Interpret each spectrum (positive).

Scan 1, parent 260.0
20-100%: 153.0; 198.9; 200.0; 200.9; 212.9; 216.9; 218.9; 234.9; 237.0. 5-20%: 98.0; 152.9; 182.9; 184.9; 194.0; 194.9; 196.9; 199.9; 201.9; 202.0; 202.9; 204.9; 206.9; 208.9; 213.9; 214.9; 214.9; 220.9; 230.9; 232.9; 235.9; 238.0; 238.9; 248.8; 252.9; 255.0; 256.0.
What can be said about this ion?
Likely inorganic or metal-containing ion. Retention 810 s.

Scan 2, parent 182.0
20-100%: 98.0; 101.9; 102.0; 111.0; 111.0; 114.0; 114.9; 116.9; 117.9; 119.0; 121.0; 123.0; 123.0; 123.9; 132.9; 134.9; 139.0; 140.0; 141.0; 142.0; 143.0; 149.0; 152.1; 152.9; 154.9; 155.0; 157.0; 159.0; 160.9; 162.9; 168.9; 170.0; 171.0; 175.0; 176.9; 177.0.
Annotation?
Likely inorganic or metal-containing ion. Retention 812 s.

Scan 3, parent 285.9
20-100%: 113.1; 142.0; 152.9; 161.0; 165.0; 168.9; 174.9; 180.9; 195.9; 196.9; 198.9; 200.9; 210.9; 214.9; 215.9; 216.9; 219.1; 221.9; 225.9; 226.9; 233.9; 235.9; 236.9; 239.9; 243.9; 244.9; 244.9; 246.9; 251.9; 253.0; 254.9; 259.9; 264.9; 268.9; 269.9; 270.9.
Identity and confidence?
Likely inorganic or metal-containing ion. Retention 812 s.

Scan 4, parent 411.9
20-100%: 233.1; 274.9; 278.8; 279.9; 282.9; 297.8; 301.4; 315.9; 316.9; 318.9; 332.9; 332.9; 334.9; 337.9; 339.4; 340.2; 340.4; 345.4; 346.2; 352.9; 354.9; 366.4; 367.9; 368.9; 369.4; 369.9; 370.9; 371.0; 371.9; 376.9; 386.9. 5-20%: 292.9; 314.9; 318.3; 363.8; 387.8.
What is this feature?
Likely inorganic or metal-containing ion. Retention 816 s.

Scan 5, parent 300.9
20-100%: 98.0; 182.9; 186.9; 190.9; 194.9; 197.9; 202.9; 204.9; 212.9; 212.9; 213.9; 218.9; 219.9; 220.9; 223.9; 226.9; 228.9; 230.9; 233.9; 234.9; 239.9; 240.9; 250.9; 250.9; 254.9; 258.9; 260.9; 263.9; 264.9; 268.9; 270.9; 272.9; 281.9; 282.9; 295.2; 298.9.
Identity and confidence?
Likely inorganic or metal-containing ion. Retention 816 s.

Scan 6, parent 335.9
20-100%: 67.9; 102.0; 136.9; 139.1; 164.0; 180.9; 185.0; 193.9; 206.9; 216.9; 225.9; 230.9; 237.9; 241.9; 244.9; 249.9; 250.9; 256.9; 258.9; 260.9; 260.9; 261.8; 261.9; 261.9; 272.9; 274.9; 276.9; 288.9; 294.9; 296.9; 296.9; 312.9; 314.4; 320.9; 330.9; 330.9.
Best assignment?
Likely inorganic or metal-containing ion. Retention 819 s.

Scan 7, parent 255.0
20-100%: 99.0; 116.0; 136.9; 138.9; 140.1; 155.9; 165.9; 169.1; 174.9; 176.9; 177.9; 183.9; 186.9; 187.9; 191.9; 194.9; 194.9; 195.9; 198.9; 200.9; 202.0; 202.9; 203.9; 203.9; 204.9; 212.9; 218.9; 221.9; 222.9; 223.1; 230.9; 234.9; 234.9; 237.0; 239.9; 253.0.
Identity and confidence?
Likely inorganic or metal-containing ion. Retention 820 s.

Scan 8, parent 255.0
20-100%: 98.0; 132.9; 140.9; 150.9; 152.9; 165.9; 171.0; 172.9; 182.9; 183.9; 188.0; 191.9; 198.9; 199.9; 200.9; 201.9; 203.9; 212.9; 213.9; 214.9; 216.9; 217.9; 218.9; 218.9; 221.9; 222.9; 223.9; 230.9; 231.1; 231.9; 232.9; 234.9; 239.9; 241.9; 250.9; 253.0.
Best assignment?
Likely inorganic or metal-containing ion. Retention 821 s.

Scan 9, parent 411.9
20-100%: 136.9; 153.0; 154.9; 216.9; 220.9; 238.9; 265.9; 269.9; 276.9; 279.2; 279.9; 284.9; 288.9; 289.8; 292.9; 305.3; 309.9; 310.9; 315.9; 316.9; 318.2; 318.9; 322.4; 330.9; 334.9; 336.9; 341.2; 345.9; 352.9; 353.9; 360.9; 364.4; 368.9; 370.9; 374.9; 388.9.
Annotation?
Likely inorganic or metal-containing ion. Retention 823 s.

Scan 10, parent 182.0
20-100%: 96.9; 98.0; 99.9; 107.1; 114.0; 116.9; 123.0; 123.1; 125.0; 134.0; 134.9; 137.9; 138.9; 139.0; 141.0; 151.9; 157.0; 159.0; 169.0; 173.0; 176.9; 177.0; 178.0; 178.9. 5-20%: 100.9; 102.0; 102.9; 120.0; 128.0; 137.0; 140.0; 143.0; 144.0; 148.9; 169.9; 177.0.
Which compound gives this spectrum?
Likely inorganic or metal-containing ion. Retention 827 s.

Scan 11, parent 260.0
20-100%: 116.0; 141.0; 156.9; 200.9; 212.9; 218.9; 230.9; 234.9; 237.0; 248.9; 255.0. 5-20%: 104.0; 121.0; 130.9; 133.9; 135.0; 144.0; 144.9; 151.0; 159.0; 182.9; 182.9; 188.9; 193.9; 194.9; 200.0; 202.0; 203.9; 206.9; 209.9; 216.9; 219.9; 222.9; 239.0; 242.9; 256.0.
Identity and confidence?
Likely inorganic or metal-containing ion. Retention 832 s.

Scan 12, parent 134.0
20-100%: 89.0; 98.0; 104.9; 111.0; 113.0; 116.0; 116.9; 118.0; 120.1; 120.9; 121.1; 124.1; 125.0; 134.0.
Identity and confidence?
Likely inorganic or metal-containing ion. Retention 835 s.

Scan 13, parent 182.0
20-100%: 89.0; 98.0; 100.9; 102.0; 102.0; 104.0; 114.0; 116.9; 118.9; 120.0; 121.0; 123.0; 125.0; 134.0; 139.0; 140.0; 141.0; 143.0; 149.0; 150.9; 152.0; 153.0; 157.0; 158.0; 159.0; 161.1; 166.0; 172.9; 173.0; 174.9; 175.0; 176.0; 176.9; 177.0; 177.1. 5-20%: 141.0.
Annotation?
Likely inorganic or metal-containing ion. Retention 835 s.

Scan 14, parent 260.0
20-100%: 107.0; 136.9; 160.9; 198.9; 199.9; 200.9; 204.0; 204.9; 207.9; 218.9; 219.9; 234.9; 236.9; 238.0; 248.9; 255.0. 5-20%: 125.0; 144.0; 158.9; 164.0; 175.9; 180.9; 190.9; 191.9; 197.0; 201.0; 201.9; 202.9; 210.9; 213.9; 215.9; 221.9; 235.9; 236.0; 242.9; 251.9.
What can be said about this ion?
Likely inorganic or metal-containing ion. Retention 835 s.

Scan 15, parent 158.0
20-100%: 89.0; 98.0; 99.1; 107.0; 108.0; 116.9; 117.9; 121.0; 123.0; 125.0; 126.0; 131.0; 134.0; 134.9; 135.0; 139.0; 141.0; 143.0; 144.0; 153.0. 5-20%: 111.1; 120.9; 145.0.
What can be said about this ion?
Likely inorganic or metal-containing ion. Retention 838 s.
